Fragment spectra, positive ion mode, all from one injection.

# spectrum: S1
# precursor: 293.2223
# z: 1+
276.1742 -> I=8
275.1260 -> I=2
274.1224 -> I=3
249.1689 -> I=2
248.1645 -> I=27 C15H22NO2+
230.1539 -> I=5 C15H20NO+
207.1575 -> I=6
206.1542 -> I=100 C13H20NO+
193.1410 -> I=4
192.1384 -> I=55 C12H18NO+
188.1435 -> I=12 C13H18N+
179.1261 -> I=4
178.1228 -> I=70 C11H16NO+
174.1277 -> I=4
164.1072 -> I=8 C10H14NO+
160.1122 -> I=9 C11H14N+
150.1279 -> I=2
150.0913 -> I=4 C9H12NO+
136.1121 -> I=3
71.0495 -> I=3
-> Ion formula probably C17H29N2O2+. Retention 3.0 min.

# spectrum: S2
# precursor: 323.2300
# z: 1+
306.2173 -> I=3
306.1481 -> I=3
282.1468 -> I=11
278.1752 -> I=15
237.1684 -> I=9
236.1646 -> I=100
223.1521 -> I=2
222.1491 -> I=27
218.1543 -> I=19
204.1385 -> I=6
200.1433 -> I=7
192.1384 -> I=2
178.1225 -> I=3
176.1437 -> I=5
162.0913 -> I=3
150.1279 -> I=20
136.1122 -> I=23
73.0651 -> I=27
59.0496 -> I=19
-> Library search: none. No confident formula. Fragments with one fitting formula: 73.0651 C4H9O+, 59.0496 C3H7O+. Retention 3.2 min.

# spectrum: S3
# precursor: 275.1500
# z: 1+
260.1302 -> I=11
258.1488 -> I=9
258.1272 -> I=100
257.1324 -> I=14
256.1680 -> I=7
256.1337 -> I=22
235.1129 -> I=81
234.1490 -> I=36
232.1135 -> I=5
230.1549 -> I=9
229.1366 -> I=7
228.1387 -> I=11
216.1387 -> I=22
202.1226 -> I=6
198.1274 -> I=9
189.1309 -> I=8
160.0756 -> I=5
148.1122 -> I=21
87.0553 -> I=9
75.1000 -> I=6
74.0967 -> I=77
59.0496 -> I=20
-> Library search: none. No confident formula. Fragments with one fitting formula: 148.1122 C10H14N+, 87.0553 C3H7N2O+, 74.0967 C4H12N+, 59.0496 C3H7O+. Retention 3.1 min.

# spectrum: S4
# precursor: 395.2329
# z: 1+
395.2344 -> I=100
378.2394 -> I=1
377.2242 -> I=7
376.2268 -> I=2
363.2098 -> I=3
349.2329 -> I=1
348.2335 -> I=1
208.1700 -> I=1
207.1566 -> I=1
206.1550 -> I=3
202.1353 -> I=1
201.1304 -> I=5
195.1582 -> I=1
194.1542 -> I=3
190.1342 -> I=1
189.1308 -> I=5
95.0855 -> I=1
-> Ion formula probably C24H31N2O3+. Retention 3.1 min.

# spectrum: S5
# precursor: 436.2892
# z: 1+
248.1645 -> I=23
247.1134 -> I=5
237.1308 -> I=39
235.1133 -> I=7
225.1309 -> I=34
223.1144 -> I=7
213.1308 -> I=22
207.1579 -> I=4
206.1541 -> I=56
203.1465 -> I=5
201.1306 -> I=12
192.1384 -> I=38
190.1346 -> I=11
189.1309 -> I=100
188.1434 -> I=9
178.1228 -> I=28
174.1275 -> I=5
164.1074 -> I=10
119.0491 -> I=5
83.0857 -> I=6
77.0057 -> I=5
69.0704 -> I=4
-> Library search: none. Tentative formulas, best first: C25H42NO3S+ (score 0.59, explains 94%). Top candidate: [M+H]+ of C25H41NO3S. Assuming C25H42NO3S+: main product ions: 248.1645 C15H22NO2+, 237.1308 C14H21OS+, 225.1309 C13H21OS+, 223.1144 C13H19OS+, 213.1308 C12H21OS+, 206.1541 C13H20NO+, 203.1465 C11H23OS+, 201.1306 C11H21OS+, 192.1384 C12H18NO+, 189.1309 C10H21OS+, 188.1434 C13H18N+, 178.1228 C11H16NO+, 174.1275 C12H16N+, 164.1074 C10H14NO+, 119.0491 C8H7O+, 83.0857 C6H11+, 77.0057 C2H5OS+. Retention 3.1 min.

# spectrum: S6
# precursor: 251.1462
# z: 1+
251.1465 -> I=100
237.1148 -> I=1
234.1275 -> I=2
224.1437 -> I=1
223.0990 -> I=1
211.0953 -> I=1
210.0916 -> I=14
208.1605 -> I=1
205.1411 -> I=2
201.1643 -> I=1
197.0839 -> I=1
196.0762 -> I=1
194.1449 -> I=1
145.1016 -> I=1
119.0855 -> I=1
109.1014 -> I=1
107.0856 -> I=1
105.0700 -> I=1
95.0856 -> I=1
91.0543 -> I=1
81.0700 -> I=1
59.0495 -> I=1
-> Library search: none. No confident formula. Precursor loses CH2O2 to 205.1411. Fragments with one fitting formula: 119.0855 C9H11+, 95.0856 C7H11+, 91.0543 C7H7+, 59.0495 C3H7O+. Retention 3.3 min.

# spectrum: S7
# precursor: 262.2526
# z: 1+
262.2529 -> I=100 C18H32N+ (precursor)
244.1616 -> I=2
244.1340 -> I=1
243.1572 -> I=5
234.1762 -> I=1
233.1737 -> I=1
220.1335 -> I=1
216.1381 -> I=1
215.1625 -> I=1
202.1225 -> I=1
198.1280 -> I=1
190.1219 -> I=1
189.1306 -> I=1
187.0954 -> I=1
177.1110 -> I=1
176.1072 -> I=1
149.0793 -> I=2
148.0755 -> I=1
123.0997 -> I=1
122.0966 -> I=1 C8H12N+
81.0703 -> I=1 C6H9+
74.0967 -> I=13 C4H12N+
-> Ion formula probably C18H32N+. Retention 3.0 min.

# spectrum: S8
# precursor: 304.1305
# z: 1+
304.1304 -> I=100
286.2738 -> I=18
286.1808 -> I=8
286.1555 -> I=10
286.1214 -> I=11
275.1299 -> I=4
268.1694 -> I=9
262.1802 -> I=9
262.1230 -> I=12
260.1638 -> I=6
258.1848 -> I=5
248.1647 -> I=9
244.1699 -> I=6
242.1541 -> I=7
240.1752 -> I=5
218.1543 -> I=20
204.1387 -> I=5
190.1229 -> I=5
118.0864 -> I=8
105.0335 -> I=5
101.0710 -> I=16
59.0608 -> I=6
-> Ion formula probably C18H19NNaO2+. Another ion of the same compound would help confirm this. Retention 3.3 min.

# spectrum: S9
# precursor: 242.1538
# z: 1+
242.1539 -> I=100 C16H20NO+ (precursor)
224.1434 -> I=7 C16H18N+
224.1086 -> I=2
214.1582 -> I=3 C15H20N+
214.1228 -> I=8 C14H16NO+
202.1341 -> I=3
201.1308 -> I=47
200.1070 -> I=8 C13H14NO+
188.1069 -> I=2
186.0915 -> I=6 C12H12NO+
174.0914 -> I=6 C11H12NO+
172.0757 -> I=2 C11H10NO+
160.0757 -> I=5 C10H10NO+
151.1484 -> I=2
146.0601 -> I=8 C9H8NO+
109.1012 -> I=6 C8H13+
95.0856 -> I=10 C7H11+
83.0857 -> I=2
81.0701 -> I=5 C6H9+
77.0058 -> I=4
69.0702 -> I=2 C5H9+
67.0545 -> I=2
-> Ion formula probably C16H20NO+. Retention 3.1 min.

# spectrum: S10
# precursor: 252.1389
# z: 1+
252.1381 -> I=10 C17H18NO+ (precursor)
229.1239 -> I=3
212.1160 -> I=5
211.1129 -> I=100 C15H15O+
-> Ion formula probably C17H18NO+. A better scan would help confirm this. Retention 3.2 min.

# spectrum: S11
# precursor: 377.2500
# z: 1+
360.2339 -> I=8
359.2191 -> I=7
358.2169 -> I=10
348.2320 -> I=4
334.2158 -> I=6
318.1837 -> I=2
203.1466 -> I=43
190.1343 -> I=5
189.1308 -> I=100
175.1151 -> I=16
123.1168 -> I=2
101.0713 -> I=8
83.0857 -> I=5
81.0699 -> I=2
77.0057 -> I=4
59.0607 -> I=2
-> Possibly a dimer of the ion at 189.1308. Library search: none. No confident formula. Fragments with one fitting formula: 101.0713 C4H9N2O+, 83.0857 C6H11+. Retention 3.2 min.

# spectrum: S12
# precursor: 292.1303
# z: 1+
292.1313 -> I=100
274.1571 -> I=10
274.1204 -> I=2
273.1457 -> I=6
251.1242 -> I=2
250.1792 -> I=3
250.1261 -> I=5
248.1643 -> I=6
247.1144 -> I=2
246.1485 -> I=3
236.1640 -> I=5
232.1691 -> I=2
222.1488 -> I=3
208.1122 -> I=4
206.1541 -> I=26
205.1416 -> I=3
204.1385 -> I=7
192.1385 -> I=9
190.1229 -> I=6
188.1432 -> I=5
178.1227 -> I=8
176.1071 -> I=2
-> Ion formula C17H19NNaO2+; adduct and structure open. Another ion of the same compound would help confirm this. Retention 3.2 min.

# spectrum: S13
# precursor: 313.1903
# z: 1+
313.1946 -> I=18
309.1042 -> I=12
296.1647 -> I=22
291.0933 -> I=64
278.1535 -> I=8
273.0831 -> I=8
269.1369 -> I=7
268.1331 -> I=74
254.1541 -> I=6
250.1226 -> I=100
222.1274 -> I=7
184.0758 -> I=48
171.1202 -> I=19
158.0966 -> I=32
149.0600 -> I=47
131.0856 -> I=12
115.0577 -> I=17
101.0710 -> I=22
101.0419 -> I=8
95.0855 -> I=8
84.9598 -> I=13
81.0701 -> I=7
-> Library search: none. No confident formula. Precursor loses NH3 to 296.1647, C2H7N to 268.1331. Fragments with one fitting formula: 158.0966 C11H12N+, 131.0856 C10H11+, 101.0710 C4H9N2O+, 95.0855 C7H11+, 81.0701 C6H9+. Retention 3.0 min.

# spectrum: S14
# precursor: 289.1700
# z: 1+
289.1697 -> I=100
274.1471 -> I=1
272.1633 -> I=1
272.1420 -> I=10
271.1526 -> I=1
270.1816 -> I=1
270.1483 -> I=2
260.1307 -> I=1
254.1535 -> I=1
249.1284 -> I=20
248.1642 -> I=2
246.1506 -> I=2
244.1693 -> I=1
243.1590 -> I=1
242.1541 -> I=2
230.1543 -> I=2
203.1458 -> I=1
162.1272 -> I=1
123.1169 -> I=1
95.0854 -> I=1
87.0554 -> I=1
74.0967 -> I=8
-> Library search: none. No confident formula. Fragments with one fitting formula: 87.0554 C3H7N2O+, 74.0967 C4H12N+. Retention 3.3 min.

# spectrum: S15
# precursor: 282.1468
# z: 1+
282.1468 -> I=77 C16H21NNaO2+ (precursor)
264.1383 -> I=11
241.1417 -> I=8
240.1384 -> I=100 C16H18NO+
237.1308 -> I=9
226.1229 -> I=27 C15H16NO+
223.1315 -> I=2
222.1280 -> I=27 C16H16N+
208.1121 -> I=8 C15H14N+
198.1277 -> I=30 C14H16N+
184.1120 -> I=4 C13H14N+
105.0335 -> I=8 C7H5O+
-> Likely formula C16H21NO2 ([M+Na]+, ion C16H21NNaO2+). Another ion of the same compound would help confirm this. Retention 3.3 min.

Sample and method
Source given for the study: environmental samples
Mass spectrometer: Q Exactive
Preparation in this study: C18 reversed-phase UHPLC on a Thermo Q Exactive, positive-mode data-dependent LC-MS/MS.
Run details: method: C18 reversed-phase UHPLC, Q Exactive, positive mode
Data set: EMP 500 Metabolomics
Tags: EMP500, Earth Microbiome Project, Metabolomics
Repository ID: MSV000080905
